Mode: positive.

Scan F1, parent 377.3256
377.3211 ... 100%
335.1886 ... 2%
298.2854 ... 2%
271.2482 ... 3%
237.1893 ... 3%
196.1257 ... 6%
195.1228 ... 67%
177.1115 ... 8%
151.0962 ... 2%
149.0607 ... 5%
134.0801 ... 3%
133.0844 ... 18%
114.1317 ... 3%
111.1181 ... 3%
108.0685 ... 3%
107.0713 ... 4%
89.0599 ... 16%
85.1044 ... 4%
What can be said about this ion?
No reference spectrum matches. Ranked ion formulas (unconfirmed): C21H45O5+ (65% of fragment height). The first would be C21H44O5 as [M+H]+. Under C21H45O5+: peaks explained: 195.1228 C8H19O5+, 111.1181 C8H15+, 107.0713 C4H11O3+. Elutes at 6.7 min.

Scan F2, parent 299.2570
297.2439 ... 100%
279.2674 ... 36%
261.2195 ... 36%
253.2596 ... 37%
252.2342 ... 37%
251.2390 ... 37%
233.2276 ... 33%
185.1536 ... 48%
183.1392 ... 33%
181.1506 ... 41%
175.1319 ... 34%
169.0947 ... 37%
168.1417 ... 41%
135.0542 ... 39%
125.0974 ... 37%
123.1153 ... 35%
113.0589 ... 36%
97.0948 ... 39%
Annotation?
Ion formula probably C18H35O3+. Elutes at 6.7 min.

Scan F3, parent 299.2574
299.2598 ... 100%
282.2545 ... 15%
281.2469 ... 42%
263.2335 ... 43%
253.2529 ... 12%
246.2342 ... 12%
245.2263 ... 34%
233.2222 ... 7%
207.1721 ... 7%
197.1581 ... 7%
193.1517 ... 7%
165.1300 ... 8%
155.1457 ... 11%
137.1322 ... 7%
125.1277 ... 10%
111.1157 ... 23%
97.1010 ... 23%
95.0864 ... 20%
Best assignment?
Ion formula C18H35O3+; adduct and structure open. Elutes at 6.7 min.
Candidates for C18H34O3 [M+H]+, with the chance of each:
- FA 18:1+1O, CCCCCCCCC1OC1CCCCCCCC(=O)O, p=9%
- none of these, p=91%
Peak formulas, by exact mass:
- 95.0864: C7H11+
- 97.1010: C7H13+
- 111.1157: C8H15+ loss of C10H20O3
- 137.1322: C10H17+ loss of C8H18O3
- 245.2263: C18H29+ loss of 3 H2O
- 253.2529: C17H33O+ loss of CH2O2
- 281.2469: C18H33O2+ loss of H2O
- 299.2598: C18H35O3+ (precursor)

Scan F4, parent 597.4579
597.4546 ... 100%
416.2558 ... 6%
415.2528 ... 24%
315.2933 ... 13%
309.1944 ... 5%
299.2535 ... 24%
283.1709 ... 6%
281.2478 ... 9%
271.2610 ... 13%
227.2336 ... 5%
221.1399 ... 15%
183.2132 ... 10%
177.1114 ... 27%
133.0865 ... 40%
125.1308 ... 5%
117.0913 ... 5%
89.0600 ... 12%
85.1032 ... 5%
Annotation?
Ion formula probably C31H65O10+. Elutes at 6.7 min.
Candidates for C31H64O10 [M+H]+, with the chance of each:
- CCCCCCCCCCCCCOCCOCCOCCOCCOCCOCCOCCOCCOCCO, p=24%
- CC(C)CCCCCCCCCCOCCOCCOCCOCCOCCOCCOCCOCCOCCO, p=6%
- CCCCCCCCCCC(C)COCCOCCOCCOCCOCCOCCOCCOCCOCCO, p=3%
- none of these, p=67%
Peak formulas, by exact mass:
- 89.0600: C4H9O2+
- 117.0913: C6H13O2+
- 125.1308: C9H17+
- 133.0865: C6H13O3+
- 177.1114: C8H17O4+
- 221.1399: C10H21O5+
- 271.2610: C17H35O2+
- 281.2478: C18H33O2+
- 283.1709: C19H23O2+
- 309.1944: C14H29O7+
- 415.2528: C18H39O10+ loss of C13H26
- 597.4546: C31H65O10+ (precursor)

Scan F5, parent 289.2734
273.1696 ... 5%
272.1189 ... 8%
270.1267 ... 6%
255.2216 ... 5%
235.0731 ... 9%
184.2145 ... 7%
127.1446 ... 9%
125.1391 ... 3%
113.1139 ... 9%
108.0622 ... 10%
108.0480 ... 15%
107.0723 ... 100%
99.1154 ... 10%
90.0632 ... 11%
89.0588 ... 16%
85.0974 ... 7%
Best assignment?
Ion formula C17H37O3+; adduct and structure open. A better scan would help confirm this. Some main peaks are unassigned, so the spectrum may be mixed. Elutes at 6.8 min.

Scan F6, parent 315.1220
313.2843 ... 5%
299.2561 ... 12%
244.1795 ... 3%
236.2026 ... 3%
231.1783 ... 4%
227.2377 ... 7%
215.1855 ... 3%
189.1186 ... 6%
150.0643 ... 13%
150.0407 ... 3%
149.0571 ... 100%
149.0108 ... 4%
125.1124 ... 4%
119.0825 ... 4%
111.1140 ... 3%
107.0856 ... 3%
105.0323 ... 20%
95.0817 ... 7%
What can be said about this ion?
Ion formula C18H19O5+; adduct and structure open. A better scan would help confirm this. Some main peaks are unassigned, so the spectrum may be mixed. Elutes at 6.8 min.

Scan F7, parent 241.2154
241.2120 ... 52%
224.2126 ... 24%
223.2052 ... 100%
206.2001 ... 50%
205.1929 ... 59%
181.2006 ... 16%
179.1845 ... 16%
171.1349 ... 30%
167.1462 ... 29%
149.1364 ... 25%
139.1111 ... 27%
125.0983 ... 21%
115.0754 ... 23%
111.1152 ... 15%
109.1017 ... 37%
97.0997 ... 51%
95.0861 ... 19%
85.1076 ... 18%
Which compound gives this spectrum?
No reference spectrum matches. Ranked ion formulas (unconfirmed): C15H29O2+ (55% of fragment height). Under C15H29O2+: main product ions: 223.2052 C15H27O+, 205.1929 C15H25+, 139.1111 C9H15O+, 115.0754 C6H11O2+, 111.1152 C8H15+, 109.1017 C8H13+, 97.0997 C7H13+, 95.0861 C7H11+. Mass differences fit H2O to 223.2052. Elutes at 6.9 min.

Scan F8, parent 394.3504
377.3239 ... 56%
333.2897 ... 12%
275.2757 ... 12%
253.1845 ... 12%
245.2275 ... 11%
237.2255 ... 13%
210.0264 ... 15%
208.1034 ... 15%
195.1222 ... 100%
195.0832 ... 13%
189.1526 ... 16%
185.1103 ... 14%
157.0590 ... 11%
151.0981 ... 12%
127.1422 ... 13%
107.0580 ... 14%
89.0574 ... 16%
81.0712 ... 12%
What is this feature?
Ion C21H48NO5+, likely [M+NH4]+ of C21H44O5; structure open. Class: Organooxygen compounds. A better scan would help confirm this. Elutes at 6.9 min.
Candidates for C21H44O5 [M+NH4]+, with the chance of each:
- 2-[2-[2-(2-tridecoxyethoxy)ethoxy]ethoxy]ethanol, CCCCCCCCCCCCCOCCOCCOCCOCCO, p=21%
- 2-[2-[2-[2-(11-methyldodecoxy)ethoxy]ethoxy]ethoxy]ethanol, CC(C)CCCCCCCCCCOCCOCCOCCOCCO, p=9%
- CCCCCCCCCC(C)CCOCCOCCOCCOCCO (in silico), p=3%
- none of these, p=67%
Peak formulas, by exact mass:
- 81.0712: C6H9+
- 151.0981: C6H15O4+
- 195.1222: C8H19O5+ loss of C13H29N
- 275.2757: C20H35+ loss of CH13NO5
- 377.3239: C21H45O5+ loss of NH3

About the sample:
Organism or sample type: Homo sapiens
Mass spectrometer: maXis
This injection: material: skin swab; clinical group: deceased; extract: 80% methanol; method: reverse phase C18, positive ESI, maXis II; treatment: decomposition of donor body outdoors
Study: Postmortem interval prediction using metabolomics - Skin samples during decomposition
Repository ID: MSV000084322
